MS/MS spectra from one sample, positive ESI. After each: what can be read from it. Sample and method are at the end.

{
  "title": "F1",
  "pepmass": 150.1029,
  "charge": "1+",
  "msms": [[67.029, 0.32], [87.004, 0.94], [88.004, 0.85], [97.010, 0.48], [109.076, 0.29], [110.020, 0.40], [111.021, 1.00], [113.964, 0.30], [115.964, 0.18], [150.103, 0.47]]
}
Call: Tentative composition C8H12N3+. The call may need more than this one scan. Some main peaks are unassigned, so the spectrum may be mixed. tR 5.9 min.

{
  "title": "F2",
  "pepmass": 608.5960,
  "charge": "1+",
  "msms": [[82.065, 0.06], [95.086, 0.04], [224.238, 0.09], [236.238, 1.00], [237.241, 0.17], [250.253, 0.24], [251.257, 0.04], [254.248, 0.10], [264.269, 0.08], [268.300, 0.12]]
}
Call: Likely formula C39H77NO3 ([M+H]+, ion C39H78NO3+). tR 5.8 min.
Peak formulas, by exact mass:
  82.065 C5H8N+
  224.238 C15H30N+
  236.238 C16H30N+
  250.253 C17H32N+
  254.248 C16H32NO+
  264.269 C18H34N+
  268.300 C18H38N+

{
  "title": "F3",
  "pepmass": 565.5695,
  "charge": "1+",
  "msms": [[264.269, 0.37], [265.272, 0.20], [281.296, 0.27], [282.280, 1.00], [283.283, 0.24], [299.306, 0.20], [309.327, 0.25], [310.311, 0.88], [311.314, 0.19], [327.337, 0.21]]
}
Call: Likely N-[2-(hexadecanoylamino)ethyl]octadecanamide, CCCCCCCCCCCCCCCCCC(=O)NCCNC(=O)CCCCCCCCCCCCCCC or a close isomer (C36H72N2O2, [M+H]+). tR 5.9 min.
Peak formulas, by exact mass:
  264.269 C18H34N+
  281.296 C18H37N2+
  282.280 C18H36NO+
  299.306 C18H39N2O+
  309.327 C20H41N2+
  310.311 C20H40NO+
  327.337 C20H43N2O+
Structure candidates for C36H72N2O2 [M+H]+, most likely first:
  0.71 N-[2-(hexadecanoylamino)ethyl]octadecanamide, CCCCCCCCCCCCCCCCCC(=O)NCCNC(=O)CCCCCCCCCCCCCCC
  0.29 none of these

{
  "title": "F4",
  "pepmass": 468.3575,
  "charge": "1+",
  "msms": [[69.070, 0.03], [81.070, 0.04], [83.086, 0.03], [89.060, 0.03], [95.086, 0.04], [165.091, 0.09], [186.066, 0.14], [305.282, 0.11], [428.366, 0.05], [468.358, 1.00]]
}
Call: Fragments with one fitting formula: 95.086 C7H11+, 89.060 C4H9O2+, 83.086 C6H11+, 81.070 C6H9+, 69.070 C5H9+. Possible markers: 89.060 (polyethylene glycol unit). No confident formula. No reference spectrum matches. tR 5.9 min.

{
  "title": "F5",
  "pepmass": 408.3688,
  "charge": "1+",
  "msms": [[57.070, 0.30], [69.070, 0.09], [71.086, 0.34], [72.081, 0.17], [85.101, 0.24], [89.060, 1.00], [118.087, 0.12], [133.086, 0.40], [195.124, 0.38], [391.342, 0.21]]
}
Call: Tentatively 2-[2-[2-(2-tetradecoxyethoxy)ethoxy]ethoxy]ethanol, CCCCCCCCCCCCCCOCCOCCOCCOCCO or a related isomer (C22H46O5, [M+NH4]+). tR 5.7 min.
Peak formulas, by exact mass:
  57.070 C4H9+
  69.070 C5H9+
  71.086 C5H11+
  85.101 C6H13+
  195.124 C8H19O5+
  391.342 C22H47O5+ (NH3 lost)
Structure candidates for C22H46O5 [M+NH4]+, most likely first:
  0.66 2-[2-[2-(2-tetradecoxyethoxy)ethoxy]ethoxy]ethanol, CCCCCCCCCCCCCCOCCOCCOCCOCCO
  0.34 none of these

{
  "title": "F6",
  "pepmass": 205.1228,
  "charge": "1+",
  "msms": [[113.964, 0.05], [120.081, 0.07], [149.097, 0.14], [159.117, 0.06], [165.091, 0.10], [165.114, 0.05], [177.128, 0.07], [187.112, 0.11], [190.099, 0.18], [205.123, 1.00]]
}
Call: Neutral losses: H2O to 187.112, CO to 177.128, CH2O2 to 159.117. Ranked ion formulas (unconfirmed): C13H17O2+ (54% of fragment height). Assuming C13H17O2+: assigned ions: 187.112 C13H15O+, 177.128 C12H17O+, 165.091 C10H13O2+, 159.117 C12H15+, 149.097 C10H13O+. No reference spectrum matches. tR 5.7 min.

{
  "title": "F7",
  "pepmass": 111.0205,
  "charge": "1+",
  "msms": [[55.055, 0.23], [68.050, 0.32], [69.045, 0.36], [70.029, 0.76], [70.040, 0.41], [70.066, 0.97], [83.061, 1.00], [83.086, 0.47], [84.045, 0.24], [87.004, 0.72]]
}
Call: No confident formula. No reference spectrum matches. tR 5.9 min.

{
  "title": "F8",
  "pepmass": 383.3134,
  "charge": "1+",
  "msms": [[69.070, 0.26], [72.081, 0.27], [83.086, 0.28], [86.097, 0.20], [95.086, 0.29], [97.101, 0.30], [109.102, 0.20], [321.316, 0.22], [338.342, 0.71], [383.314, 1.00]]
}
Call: Fragments with one fitting formula: 109.102 C8H13+, 97.101 C7H13+, 95.086 C7H11+, 86.097 C5H12N+, 83.086 C6H11+, 72.081 C4H10N+, 69.070 C5H9+. Possible markers: 86.097 (leucine or isoleucine immonium). No confident formula. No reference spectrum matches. tR 5.8 min.

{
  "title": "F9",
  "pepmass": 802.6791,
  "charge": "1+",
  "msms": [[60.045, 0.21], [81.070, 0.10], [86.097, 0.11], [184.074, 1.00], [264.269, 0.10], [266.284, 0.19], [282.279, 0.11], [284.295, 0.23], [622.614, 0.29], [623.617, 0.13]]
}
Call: Fragments with one fitting formula: 86.097 C5H12N+, 81.070 C6H9+, 60.045 C2H6NO+. No confident formula. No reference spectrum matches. tR 5.9 min.

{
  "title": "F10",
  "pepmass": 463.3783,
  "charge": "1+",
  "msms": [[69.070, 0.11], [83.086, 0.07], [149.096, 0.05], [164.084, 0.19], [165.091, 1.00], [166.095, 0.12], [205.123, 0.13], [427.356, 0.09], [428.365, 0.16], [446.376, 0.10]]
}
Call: Tentatively Cc1c(C)c2c(c(C)c1O)CCC(C)(CCCC(C)CCCC(C)(O)CCCC(C)(C)O)O2 or a related isomer (C29H50O4, [M+H]+). tR 5.7 min.
Peak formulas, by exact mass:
  69.070 C5H9+
  83.086 C6H11+
  149.096 C10H13O+
  164.084 C10H12O2+•
  165.091 C10H13O2+
  205.123 C13H17O2+
  428.365 C29H48O2+•
Structure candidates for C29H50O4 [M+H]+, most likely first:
  0.14 Cc1c(C)c2c(c(C)c1O)CCC(C)(CCCC(C)CCCC(C)(O)CCCC(C)(C)O)O2
  0.05 Cc1c(C)c2c(c(C)c1O)CCC(C)(CCCC(C)CC(O)CC(C)CCCC(C)(C)O)O2
  0.81 none of these

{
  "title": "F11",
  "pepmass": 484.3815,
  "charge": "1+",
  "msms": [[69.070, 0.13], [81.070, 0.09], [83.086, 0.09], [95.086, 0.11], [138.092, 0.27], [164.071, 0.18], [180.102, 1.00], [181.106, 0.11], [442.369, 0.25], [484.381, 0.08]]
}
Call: Fragments with one fitting formula: 138.092 C8H12NO+, 95.086 C7H11+, 83.086 C6H11+, 81.070 C6H9+, 69.070 C5H9+. Ranked ion formulas (unconfirmed): C28H54NO3S+ (81% of fragment height). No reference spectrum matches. tR 5.9 min.

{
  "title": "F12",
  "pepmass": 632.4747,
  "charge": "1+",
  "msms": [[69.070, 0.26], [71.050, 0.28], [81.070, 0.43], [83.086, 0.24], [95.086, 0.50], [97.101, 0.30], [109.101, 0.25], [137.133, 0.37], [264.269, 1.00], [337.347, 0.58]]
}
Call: Ranked ion formulas (unconfirmed): C34H66NO9+ (96% of fragment height). Assuming C34H66NO9+: peaks explained: 337.347 C23H45O+, 264.269 C18H34N+, 137.133 C10H17+, 109.101 C8H13+, 97.101 C7H13+, 95.086 C7H11+, 83.086 C6H11+, 81.070 C6H9+, 71.050 C4H7O+, 69.070 C5H9+. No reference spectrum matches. tR 5.8 min.

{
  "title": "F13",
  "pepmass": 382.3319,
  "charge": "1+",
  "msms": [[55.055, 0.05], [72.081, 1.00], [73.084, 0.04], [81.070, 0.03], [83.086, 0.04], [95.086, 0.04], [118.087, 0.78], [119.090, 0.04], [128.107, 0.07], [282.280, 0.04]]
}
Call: A weak lead: FA 18:1 amide of valine, C23H43NO3, [M+H]+. tR 5.7 min.
Peak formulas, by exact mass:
  55.055 C4H7+
  72.081 C4H10N+
  95.086 C7H11+
  118.087 C5H12NO2+
  128.107 C7H14NO+
  282.280 C18H36NO+ (C5H8O2 lost)

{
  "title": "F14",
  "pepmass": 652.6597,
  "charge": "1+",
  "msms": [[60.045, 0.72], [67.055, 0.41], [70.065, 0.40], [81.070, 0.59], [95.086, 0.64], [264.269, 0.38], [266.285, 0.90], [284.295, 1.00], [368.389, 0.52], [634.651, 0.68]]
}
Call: A weak lead: Cer 42:0;O2, C42H85NO3, [M+H]+. tR 5.9 min.
Peak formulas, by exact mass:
  60.045 C2H6NO+
  67.055 C5H7+
  70.065 C4H8N+
  81.070 C6H9+
  95.086 C7H11+
  264.269 C18H34N+
  266.285 C18H36N+
  284.295 C18H38NO+
  368.389 C24H50NO+
  634.651 C42H84NO2+ (H2O lost)

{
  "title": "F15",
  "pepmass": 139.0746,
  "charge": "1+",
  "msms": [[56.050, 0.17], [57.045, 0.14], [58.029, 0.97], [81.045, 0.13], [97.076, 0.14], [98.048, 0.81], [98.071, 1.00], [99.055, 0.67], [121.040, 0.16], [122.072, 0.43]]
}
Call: Fragments with one fitting formula: 122.072 C6H8N3+, 99.055 C4H7N2O+, 98.071 C4H8N3+, 97.076 C5H9N2+, 81.045 C4H5N2+. No confident formula. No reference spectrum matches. tR 5.8 min.

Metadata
Organism: Mus musculus
Acquired on: Q Exactive
Preparation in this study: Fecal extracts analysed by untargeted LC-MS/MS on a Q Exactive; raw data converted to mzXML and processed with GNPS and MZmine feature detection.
Material: feces
Study: ApoE hypoxia additional mice for 3D mouse manuscript
Keywords: bile acids, murine
